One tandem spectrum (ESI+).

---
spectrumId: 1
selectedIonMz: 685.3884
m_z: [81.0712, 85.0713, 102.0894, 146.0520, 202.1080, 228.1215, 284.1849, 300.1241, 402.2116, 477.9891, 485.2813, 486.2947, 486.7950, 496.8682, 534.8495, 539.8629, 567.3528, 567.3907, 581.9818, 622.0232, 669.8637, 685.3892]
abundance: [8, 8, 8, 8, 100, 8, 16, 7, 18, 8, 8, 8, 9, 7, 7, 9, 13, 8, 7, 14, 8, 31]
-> Small ions: 81.0712 C6H9+. No confident formula. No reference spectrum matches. tR 3.0 min.

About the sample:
Organism or sample type: Homo sapiens
Instrument: maXis
Method: RPLC positive mode, maXis impact HD
Material: breast milk
Data set: human breast milk metabolomics (positive mode)
